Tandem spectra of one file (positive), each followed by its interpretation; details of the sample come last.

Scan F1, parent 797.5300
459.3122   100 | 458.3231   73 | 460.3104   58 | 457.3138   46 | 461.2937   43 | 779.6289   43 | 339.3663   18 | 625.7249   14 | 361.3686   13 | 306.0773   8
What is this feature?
Ion formula probably C44H78O10P+. Observed at 2855 s.
Peaks: 457.3138 C25H45O7+; 459.3122 C28H43O5+; 460.3104 C28H45O3P+•

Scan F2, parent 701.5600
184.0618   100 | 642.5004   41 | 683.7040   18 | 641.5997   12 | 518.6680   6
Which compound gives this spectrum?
Formula candidates: C39H78N2O6P+ 0.12. Observed at 2918 s.

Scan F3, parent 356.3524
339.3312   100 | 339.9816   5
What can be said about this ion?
Ion formula C22H46NO2+; adduct and structure open. Observed at 2872 s.

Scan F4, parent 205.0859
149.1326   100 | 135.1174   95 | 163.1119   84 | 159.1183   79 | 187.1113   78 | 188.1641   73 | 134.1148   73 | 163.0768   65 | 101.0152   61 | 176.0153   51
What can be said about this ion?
Ion formula probably C12H13O3+. A better scan would help confirm this. Observed at 2913 s.

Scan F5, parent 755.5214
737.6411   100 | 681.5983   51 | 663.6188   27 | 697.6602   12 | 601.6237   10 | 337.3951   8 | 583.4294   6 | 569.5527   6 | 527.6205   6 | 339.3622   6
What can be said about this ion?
Ion formula probably C42H76O9P+. A better scan would help confirm this. Much of the strong signal is not assigned to this ion. Observed at 2894 s.

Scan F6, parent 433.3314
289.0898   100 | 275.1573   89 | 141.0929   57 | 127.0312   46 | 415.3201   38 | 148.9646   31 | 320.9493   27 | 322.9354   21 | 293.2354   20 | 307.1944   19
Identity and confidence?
Ion formula probably C27H45O4+. Much of the strong signal is not assigned to this ion. Observed at 2858 s.

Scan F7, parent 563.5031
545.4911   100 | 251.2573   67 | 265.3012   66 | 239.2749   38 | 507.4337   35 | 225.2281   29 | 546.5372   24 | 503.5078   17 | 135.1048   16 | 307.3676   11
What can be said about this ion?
Ion formula probably C36H67O4+. Observed at 2917 s.

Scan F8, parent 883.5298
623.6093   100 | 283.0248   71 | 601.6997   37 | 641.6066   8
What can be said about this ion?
Likely the lipid PI 36:3 (C45H81O13P, [M+Na]+). Observed at 2927 s.

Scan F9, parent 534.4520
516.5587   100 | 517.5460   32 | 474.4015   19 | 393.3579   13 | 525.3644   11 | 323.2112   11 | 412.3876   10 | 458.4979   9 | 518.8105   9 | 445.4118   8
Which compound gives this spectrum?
Ion formula probably C33H60NO4+. Observed at 2928 s.

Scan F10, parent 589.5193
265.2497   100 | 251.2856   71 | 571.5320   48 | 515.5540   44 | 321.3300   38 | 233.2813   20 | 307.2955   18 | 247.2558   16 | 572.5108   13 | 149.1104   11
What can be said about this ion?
Ion formula C38H69O4+; adduct and structure open. A better scan would help confirm this. Observed at 2968 s.

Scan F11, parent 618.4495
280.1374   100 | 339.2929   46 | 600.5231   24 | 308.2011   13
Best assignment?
Tentatively the lipid PE O-28:2 (C33H64NO7P, [M+H]+). A better scan would help confirm this. Observed at 2895 s.
Peaks: 308.2011 C21H26NO+; 339.2929 C24H37N+•

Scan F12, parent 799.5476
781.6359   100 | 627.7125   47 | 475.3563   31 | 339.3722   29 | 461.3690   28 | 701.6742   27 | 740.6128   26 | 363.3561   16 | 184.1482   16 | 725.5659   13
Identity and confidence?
Ion formula probably C44H80O10P+. Much of the strong signal is not assigned to this ion. Observed at 2931 s.

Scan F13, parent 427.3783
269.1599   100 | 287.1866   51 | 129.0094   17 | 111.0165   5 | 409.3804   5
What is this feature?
Ion formula C26H51O4+; adduct and structure open. A better scan would help confirm this. Much of the strong signal is not assigned to this ion. Observed at 2925 s.

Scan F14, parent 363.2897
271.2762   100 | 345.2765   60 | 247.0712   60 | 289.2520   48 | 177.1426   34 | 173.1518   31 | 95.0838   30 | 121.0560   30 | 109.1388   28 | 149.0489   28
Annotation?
Ion formula C23H39O3+; adduct and structure open. A better scan would help confirm this. Much of the strong signal is not assigned to this ion. Observed at 2941 s.

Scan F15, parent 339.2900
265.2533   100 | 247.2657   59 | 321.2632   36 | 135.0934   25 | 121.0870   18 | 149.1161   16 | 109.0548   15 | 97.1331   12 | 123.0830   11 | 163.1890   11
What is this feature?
Ion formula probably C21H39O3+. Observed at 2902 s.

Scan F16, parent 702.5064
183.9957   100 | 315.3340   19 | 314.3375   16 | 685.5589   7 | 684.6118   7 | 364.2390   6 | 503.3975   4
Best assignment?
Ion formula probably C38H73NO8P+. Observed at 2867 s.

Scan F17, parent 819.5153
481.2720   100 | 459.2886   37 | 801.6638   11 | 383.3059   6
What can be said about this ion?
Ion formula probably C44H77NaO10P+. A better scan would help confirm this. Observed at 2864 s.
Peaks: 459.2886 C24H44O6P+

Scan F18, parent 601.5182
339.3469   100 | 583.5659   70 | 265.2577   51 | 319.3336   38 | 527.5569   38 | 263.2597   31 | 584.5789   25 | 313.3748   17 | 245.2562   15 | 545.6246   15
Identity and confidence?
Ion formula probably C39H69O4+. Observed at 2889 s.

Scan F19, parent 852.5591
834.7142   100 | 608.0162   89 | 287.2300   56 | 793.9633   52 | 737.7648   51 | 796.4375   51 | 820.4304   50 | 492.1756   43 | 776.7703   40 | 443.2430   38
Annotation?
Ion formula probably C43H83NO13P+. Much of the strong signal is not assigned to this ion. Observed at 2856 s.

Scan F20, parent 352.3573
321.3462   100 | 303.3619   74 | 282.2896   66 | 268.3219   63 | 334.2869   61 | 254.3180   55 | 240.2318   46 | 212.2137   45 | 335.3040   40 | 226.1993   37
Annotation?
No annotation. Observed at 2899 s.

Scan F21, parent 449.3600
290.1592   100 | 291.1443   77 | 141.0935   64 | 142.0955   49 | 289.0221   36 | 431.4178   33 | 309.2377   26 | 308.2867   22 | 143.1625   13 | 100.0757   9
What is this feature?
Ion formula C26H50NaO4+; adduct and structure open. This ion alone may not settle the call. Much of the strong signal is not assigned to this ion. Observed at 2967 s.

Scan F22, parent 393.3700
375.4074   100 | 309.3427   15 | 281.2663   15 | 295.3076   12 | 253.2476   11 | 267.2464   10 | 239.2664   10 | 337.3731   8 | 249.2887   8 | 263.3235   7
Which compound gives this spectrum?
Ion formula probably C26H49O2+. A better scan would help confirm this. Much of the strong signal is not assigned to this ion. Observed at 2884 s.

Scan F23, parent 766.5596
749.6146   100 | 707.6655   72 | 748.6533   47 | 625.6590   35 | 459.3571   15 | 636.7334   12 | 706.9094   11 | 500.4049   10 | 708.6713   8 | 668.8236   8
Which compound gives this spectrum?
Ion formula probably C40H81NO10P+. Much of the strong signal is not assigned to this ion. Observed at 2953 s.

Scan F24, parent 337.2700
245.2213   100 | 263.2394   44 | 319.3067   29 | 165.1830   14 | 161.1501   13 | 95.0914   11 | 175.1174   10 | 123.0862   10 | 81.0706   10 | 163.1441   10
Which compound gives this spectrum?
Low-mass fragments fit 163.1441 C7H19N2O2+, 81.0706 C6H9+. Observed at 2881 s.

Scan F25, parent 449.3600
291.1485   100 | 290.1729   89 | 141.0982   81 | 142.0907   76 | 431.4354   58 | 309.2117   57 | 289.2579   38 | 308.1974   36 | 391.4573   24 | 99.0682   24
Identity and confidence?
Ion formula C26H50NaO4+; adduct and structure open. This ion alone may not settle the call. Much of the strong signal is not assigned to this ion. Observed at 2904 s.

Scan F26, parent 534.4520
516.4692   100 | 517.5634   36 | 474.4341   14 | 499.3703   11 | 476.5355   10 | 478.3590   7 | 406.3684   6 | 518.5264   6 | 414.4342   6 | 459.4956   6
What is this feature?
Ion formula probably C33H60NO4+. A better scan would help confirm this. Observed at 2871 s.

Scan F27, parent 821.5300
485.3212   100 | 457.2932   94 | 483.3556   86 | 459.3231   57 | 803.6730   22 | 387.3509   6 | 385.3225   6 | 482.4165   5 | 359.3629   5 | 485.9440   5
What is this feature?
Ion formula probably C44H79NaO10P+. This ion alone may not settle the call. Observed at 2920 s.
Peaks: 485.3212 C28H46NaO5+

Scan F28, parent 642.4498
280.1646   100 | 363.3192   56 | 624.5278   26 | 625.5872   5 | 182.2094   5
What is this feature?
Ion formula C35H65NO7P+; adduct and structure open. A better scan would help confirm this. Observed at 2891 s.

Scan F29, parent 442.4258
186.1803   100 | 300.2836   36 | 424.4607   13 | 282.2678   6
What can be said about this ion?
Ion formula C27H56NO3+; adduct and structure open. A better scan would help confirm this. Much of the strong signal is not assigned to this ion. Observed at 2964 s.

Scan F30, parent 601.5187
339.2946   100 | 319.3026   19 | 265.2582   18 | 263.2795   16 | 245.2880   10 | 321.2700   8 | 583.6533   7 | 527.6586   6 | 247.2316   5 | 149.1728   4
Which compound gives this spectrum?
Ion formula probably C39H69O4+. Much of the strong signal is not assigned to this ion. Observed at 2952 s.

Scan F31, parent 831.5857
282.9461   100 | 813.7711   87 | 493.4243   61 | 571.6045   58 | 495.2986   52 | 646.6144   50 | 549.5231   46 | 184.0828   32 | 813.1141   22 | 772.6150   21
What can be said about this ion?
Ion formula probably C44H84N2O10P+. This ion alone may not settle the call. Observed at 2876 s.

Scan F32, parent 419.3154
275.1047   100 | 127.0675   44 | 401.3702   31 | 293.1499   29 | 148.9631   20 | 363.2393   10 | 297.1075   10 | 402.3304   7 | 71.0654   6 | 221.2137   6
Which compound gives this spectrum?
Ion formula C26H43O4+; adduct and structure open. A better scan would help confirm this. Much of the strong signal is not assigned to this ion. Observed at 2885 s.

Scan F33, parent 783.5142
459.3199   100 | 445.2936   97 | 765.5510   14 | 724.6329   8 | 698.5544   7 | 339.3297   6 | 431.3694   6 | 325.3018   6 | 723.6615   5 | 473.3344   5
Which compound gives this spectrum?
Ion formula probably C41H77NaO10P+. Observed at 2910 s.
Peaks: 459.3199 C23H49NaO5P+; 473.3344 C24H51NaO5P+

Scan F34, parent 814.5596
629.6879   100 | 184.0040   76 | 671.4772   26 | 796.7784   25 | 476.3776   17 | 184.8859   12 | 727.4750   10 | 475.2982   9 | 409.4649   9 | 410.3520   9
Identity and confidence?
Ion formula probably C44H81NO10P+. Observed at 2857 s.

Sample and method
Organism or sample type: Homo sapiens
Instrument: LTQ Orbitrap Velos
Treatment: icMERS-CoV infection
Method: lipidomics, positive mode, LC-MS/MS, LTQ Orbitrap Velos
Material: primary human airway epithelial cells
Time: 36 h
Extract: MPLEx chloroform/methanol, lipid phase
Project: Primary human airway epithelial cells lipidome response to an icMERS coronavirus
MassIVE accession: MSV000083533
